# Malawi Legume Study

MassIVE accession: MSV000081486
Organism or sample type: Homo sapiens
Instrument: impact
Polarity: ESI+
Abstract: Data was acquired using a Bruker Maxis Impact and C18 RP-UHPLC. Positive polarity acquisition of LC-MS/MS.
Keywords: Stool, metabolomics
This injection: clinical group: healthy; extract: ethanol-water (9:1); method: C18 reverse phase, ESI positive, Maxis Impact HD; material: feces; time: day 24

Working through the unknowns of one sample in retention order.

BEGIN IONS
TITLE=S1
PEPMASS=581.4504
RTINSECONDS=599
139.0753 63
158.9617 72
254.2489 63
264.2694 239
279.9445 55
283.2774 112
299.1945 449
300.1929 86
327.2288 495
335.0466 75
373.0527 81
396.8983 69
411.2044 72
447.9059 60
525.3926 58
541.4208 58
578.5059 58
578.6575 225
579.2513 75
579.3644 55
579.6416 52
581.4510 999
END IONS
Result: Tentative composition C36H62NaO4+. This scan alone may not settle the call.

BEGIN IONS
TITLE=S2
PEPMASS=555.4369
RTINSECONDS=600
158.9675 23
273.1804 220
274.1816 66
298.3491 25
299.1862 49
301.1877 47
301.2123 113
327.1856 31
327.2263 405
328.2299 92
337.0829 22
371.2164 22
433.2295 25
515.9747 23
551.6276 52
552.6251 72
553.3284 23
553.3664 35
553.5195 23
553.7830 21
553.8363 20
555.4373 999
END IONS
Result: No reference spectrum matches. Ranked ion formulas (unconfirmed): C31H59N2O6+ 0.19.

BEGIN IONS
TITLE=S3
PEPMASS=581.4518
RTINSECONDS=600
133.0865 29
167.9922 33
209.1230 31
253.2750 27
282.2698 67
285.2963 34
296.2945 30
299.1958 581 C18H28NaO2+
299.2654 27
300.1997 59
327.1585 31 C18H24NaO4+
327.1908 27 C19H28NaO3+
327.2280 320 C20H32NaO2+
328.2271 156
413.2243 30
540.5319 27
564.5225 34
564.5699 37
566.3500 30
578.6499 40
579.4412 44
581.4515 999 precursor
END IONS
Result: Likely formula C36H62O4 ([M+Na]+, ion C36H62NaO4+). Confidence 0.71.
Ranked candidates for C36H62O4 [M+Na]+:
- CCCCCC=CCC=CCC=CCC=CCCCC(=O)OC(CCCCCCCCCCCCC)CC(=O)O (8%)
- CCCCCC=CCC=CCC=CCC=CCCCC(=O)OC(CCCCCCCCCCCCCC)C(=O)O (7%)
- CCCCCC=CCC=CCC=CCC=CCCCC(=O)OC(CCCCCCCC)CCCCCCC(=O)O (6%)
- CCCCCC=CCC=CCC=CCC=CCCCC(=O)OC(CCCCCCCCC)CCCCCC(=O)O (5%)
- CCCCCC=CCC=CCC=CCC=CCCCC(=O)OC(CCCCC)CCCCCCCCCC(=O)O (5%)
- not listed (69%)

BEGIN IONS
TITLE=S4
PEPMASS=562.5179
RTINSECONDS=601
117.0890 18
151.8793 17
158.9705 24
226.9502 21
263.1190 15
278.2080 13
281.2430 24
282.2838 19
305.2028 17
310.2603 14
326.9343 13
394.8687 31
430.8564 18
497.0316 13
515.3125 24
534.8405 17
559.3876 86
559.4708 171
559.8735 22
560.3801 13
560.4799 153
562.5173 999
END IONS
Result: Tentative composition C36H68NO3+. This scan alone may not settle the call.

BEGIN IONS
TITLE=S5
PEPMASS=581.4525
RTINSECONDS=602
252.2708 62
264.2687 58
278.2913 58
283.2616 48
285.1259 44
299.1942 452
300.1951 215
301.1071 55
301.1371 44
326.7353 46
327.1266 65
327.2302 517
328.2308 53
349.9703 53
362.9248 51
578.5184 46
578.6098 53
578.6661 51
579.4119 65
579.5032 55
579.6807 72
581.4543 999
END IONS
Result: Tentative composition C36H62NaO4+. This scan alone may not settle the call.

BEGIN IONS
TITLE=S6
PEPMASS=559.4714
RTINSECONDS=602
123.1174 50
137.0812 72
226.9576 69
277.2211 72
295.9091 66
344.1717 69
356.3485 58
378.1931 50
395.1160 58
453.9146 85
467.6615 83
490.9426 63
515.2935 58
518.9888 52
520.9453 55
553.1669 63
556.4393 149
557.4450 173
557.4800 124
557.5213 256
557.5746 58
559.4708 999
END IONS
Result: Tentative composition C36H63O4+. This scan alone may not settle the call.

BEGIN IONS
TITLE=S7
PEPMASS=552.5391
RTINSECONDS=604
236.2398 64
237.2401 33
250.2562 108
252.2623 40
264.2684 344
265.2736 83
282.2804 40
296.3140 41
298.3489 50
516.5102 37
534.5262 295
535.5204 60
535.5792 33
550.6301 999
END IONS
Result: Tentative composition C35H70NO3+. Much of the strong signal is not assigned to this ion.

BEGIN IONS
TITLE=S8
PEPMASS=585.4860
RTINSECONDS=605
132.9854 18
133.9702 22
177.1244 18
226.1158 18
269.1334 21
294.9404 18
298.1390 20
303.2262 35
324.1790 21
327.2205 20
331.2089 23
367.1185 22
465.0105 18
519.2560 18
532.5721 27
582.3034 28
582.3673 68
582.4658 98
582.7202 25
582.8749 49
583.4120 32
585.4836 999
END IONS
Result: Tentative composition C36H66NaO4+. This scan alone may not settle the call.

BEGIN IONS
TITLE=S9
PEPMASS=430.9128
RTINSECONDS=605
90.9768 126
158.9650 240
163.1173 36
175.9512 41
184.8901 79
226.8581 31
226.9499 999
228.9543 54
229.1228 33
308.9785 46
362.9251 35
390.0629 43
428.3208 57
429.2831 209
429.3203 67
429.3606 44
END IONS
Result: Reads as inorganic or metal-containing ion. Confidence 0.80.

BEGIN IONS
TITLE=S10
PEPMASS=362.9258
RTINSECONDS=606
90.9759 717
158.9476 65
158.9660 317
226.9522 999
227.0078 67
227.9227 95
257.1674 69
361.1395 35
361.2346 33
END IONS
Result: Reads as inorganic or metal-containing ion. Confidence 0.80.

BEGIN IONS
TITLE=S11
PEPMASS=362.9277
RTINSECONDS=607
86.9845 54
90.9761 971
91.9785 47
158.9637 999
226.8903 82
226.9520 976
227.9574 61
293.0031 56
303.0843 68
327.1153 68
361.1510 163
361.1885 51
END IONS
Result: Reads as inorganic or metal-containing ion. Confidence 0.80.

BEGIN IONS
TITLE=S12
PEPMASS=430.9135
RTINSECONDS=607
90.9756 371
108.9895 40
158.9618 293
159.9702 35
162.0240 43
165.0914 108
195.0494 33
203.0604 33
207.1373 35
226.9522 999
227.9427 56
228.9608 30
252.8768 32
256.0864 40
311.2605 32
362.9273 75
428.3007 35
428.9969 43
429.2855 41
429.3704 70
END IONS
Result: Reads as inorganic or metal-containing ion. Confidence 0.80.

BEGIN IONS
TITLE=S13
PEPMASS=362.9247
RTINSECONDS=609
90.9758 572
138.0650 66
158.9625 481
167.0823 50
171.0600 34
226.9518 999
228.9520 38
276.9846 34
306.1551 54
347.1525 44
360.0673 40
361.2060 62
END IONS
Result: Reads as inorganic or metal-containing ion. Confidence 0.80.

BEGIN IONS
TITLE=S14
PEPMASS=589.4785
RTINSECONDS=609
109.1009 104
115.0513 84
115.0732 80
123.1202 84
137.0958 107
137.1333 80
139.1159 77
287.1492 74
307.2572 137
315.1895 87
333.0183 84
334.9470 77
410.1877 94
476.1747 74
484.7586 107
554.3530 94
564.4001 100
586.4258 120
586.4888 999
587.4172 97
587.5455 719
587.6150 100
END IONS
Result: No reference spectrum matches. Formula: undetermined. Low-mass fragments fit 137.1333 C10H17+, 109.1009 C8H13+.

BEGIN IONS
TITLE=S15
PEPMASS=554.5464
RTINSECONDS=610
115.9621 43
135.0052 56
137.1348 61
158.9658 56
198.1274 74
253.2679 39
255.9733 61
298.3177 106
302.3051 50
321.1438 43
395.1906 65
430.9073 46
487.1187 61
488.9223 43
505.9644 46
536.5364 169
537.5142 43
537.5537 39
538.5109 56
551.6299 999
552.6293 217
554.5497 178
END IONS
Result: Tentative composition C35H72NO3+. This scan alone may not settle the call. Much of the strong signal is not assigned to this ion.

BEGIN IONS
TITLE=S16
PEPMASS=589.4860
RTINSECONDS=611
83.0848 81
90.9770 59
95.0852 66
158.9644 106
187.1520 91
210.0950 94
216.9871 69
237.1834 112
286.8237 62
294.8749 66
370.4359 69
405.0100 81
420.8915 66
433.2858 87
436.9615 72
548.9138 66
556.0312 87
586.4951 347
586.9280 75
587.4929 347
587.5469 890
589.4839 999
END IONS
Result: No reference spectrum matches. Formula: undetermined. Low-mass fragments fit 95.0852 C7H11+, 83.0848 C6H11+.

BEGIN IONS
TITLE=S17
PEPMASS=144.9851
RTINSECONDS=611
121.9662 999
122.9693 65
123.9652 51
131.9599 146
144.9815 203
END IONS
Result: Tentative composition C5H2N2NaS+. Much of the strong signal is not assigned to this ion.

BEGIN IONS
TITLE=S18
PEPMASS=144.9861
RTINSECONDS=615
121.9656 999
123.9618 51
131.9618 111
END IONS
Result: Tentative composition C5H2N2NaS+. Much of the strong signal is not assigned to this ion.

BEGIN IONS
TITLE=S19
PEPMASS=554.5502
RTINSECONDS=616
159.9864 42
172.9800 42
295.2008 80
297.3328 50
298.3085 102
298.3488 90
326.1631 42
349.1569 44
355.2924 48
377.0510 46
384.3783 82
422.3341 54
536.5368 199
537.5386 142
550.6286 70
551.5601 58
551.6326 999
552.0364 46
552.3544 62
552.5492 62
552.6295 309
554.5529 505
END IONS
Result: Tentative composition C35H72NO3+. Much of the strong signal is not assigned to this ion.

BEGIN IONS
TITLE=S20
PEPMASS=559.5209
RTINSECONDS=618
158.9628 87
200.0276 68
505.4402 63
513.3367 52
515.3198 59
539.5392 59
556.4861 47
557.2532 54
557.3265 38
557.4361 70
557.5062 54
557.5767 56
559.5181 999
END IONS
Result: Tentative composition C34H68N2NaO2+. Another ion of the same compound would help confirm this.

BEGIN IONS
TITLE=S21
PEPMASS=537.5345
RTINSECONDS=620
85.0256 74
97.0999 98 C7H13+
172.0884 64
223.0630 52
256.2594 80
264.2631 58
281.2960 135 C18H37N2+
282.1866 61
282.2804 999 C18H36NO+
283.2156 135
283.2784 150
299.3091 116
300.3195 70
309.1310 83
334.7119 67
390.1346 55
400.9965 64
419.2385 110
434.3203 159
472.9995 64
535.7098 98
537.5351 481 precursor
END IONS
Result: Tentative composition C34H69N2O2+. Confidence 0.61.
Ranked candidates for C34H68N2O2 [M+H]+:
- N-[2-(hexadecanoylamino)ethyl]hexadecanamide, CCCCCCCCCCCCCCCC(=O)NCCNC(=O)CCCCCCCCCCCCCCC (29%)
- not listed (71%)

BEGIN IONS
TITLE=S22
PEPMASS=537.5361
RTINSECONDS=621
133.9734 54
153.1412 54
205.0412 70
261.1461 52
281.1020 70
281.2961 293 C18H37N2+
282.2178 75
282.2807 999 C18H36NO+
283.2820 356
299.3078 279
300.3169 136
326.3153 63
436.2263 49
462.0151 52
468.9854 52
489.7950 96
512.9905 94
515.3425 49
534.4559 52
535.2544 68
535.3769 106
537.5322 528 precursor
END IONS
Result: Tentatively N-[2-(hexadecanoylamino)ethyl]hexadecanamide, CCCCCCCCCCCCCCCC(=O)NCCNC(=O)CCCCCCCCCCCCCCC or a related isomer (C34H68N2O2, [M+H]+). Class: Fatty Acyls. Confidence 0.65.
Ranked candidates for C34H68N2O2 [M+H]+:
- N-[2-(hexadecanoylamino)ethyl]hexadecanamide, CCCCCCCCCCCCCCCC(=O)NCCNC(=O)CCCCCCCCCCCCCCC (65%)
- not listed (35%)
